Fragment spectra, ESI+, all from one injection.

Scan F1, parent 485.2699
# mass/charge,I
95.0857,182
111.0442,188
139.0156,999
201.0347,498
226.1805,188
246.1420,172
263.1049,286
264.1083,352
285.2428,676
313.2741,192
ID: By mass alone: 111.0442 C6H7O2+, 95.0857 C7H11+. It comes off at 9.4 min.

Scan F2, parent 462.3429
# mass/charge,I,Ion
81.0702,119,C6H9+
93.0699,126,C7H9+
95.0856,151,C7H11+
104.1071,999,C5H14NO+
107.0856,153,C8H11+
109.1012,133,C8H13+
132.1021,229,C6H14NO2+
133.1014,137,C10H13+
135.0807,122,C9H11O+
462.3427,960,C24H48NO7+ precursor
ID: Ion formula probably C24H48NO7+. It comes off at 9.4 min.

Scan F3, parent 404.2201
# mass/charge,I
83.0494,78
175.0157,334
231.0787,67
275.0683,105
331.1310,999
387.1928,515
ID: Reads as metal adduct ion. It comes off at 9.4 min.

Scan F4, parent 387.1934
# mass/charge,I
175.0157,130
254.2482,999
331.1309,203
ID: Ion C21H27N2O5+, likely [M+H]+ of C21H26N2O5; structure open. Some main peaks are unassigned, so the spectrum may be mixed. It comes off at 9.5 min.

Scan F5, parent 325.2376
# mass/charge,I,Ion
81.0702,639,C6H9+
93.0700,727,C7H9+
107.0857,540,C8H11+
109.1014,411,C8H13+
121.1013,709,C9H13+
135.1170,999,C10H15+
149.1327,572,C11H17+
159.1171,444,C12H15+
215.1799,861,C16H23+
233.1903,844,C16H25O+
ID: Likely the lipid MG 16:3 (C19H32O4, [M+H]+). It comes off at 9.5 min.

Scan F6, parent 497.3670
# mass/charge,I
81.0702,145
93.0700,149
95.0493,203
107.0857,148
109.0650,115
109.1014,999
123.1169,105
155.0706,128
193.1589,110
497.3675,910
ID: Ion formula probably C28H50NO6+. The selected precursor is its M+1 isotope peak. It comes off at 9.5 min.

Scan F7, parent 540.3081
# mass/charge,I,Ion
86.0967,229,C5H12N+
104.1072,751,C5H14NO+
125.0001,84,
184.0737,999,
522.2980,43,
540.3080,94,C26H48NNaO7P+ precursor
ID: Ion formula probably C26H48NNaO7P+. It comes off at 9.6 min.

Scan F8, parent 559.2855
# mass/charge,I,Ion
79.0546,185,C6H7+
91.0544,217,C7H7+
93.0701,204,C7H9+
95.0857,146,C7H11+
105.0701,145,C8H9+
131.0858,184,C10H11+
139.0157,999,C3H8O4P+
195.0420,162,C6H12O5P+
213.0526,155,C6H14O6P+
359.2589,298,C23H35O3+
ID: Ion formula probably C28H48O7PS+. It comes off at 9.6 min.

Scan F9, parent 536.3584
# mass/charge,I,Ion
104.1072,999,C5H14NO+
132.1021,189,C6H14NO2+
536.3591,725,C30H50NO7+ precursor
ID: Likely LDGCC 20:5, CCC=CCC=CCC=CCC=CCC=CCCCC(=O)OCC(O)COC(OCC[N+](C)(C)C)C(=O)[O-] or a close isomer (C30H49NO7, [M+H]+). This scan alone may not settle the call. It comes off at 9.6 min.
Candidates for C30H49NO7 [M+H]+, with the chance of each: LDGCC 20:5, CCC=CCC=CCC=CCC=CCC=CCCCC(=O)OCC(O)COC(OCC[N+](C)(C)C)C(=O)[O-]: 23%; not listed: 77%

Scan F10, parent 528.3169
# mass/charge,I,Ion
119.0858,452,C9H11+
131.0858,488,C10H11+
133.1014,454,C10H13+
145.1015,485,
159.1171,447,C12H15+
173.1328,499,C13H17+
215.1799,999,C16H23+
229.1954,470,C17H25+
239.1799,575,C18H23+
257.1904,506,C18H25O+
ID: Ion formula probably C27H46NO9+. It comes off at 9.6 min.

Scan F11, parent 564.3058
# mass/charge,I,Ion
86.0967,139,C5H12N+
104.1072,999,C5H14NO+
135.0807,54,C9H11O+
146.9821,131,C2H5NaO4P+
505.2336,421,C25H39NaO7P+
564.3040,70,C28H48NNaO7P+ precursor
ID: Likely the lipid LPC 20:5 (C28H48NO7P, [M+Na]+). It comes off at 9.6 min.

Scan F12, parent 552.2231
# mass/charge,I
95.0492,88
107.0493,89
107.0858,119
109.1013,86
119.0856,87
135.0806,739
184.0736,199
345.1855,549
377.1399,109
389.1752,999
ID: Candidate ion formulas, none certain: C30H34NO9+ 0.82. Assuming C30H34NO9+: fragments: 389.1752 C25H25O4+, 377.1399 C23H21O5+, 345.1855 C24H25O2+, 135.0806 C9H11O+, 119.0856 C9H11+, 109.1013 C8H13+, 107.0858 C8H11+, 107.0493 C7H7O+, 95.0492 C6H7O+. It comes off at 9.7 min.

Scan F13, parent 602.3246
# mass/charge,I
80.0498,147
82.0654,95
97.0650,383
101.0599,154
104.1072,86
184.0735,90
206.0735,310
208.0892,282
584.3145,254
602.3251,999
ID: Candidate ion formulas, none certain: C28H54NNaO7PS+ 0.11. Precursor loses H2O to 584.3145. By mass alone: 104.1072 C5H14NO+, 101.0599 C5H9O2+, 97.0650 C6H9O+, 82.0654 C5H8N+, 80.0498 C5H6N+. Commonly read as 104.1072 (choline), though other structures fit. It comes off at 9.7 min.

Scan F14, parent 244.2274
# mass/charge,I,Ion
81.0702,172,C6H9+
83.0856,102,C6H11+
85.1014,159,C6H13+
95.0857,346,C7H11+
109.1014,213,C8H13+
180.1747,93,C12H22N+
226.1809,267,
226.2164,260,C14H28NO+
227.2008,999,C14H27O2+
244.2273,866,C14H30NO2+ precursor
ID: Likely N-lauroylethanolamine, CCCCCCCCCCCC(=O)NCCO or a close isomer (C14H29NO2, [M+H]+). It comes off at 9.7 min.

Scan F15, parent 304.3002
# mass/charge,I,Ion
91.0544,419,C7H7+
212.2376,254,C14H30N+
304.3003,999,C21H38N+ precursor
ID: [M]+ of C21H38N: Benzododecinium, CCCCCCCCCCCC[N+](C)(C)Cc1ccccc1, or an isomer much like it. It comes off at 9.7 min.
Candidates for C21H38N [M]+, with the chance of each: Benzododecinium, CCCCCCCCCCCC[N+](C)(C)Cc1ccccc1: 97%; not listed: 3%

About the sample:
Source given for the study: Ocean Environmental Samples
Mass spectrometer: Q Exactive
Sample: method: Q Exactive
Study: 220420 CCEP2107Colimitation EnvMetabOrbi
Keywords: Ocean
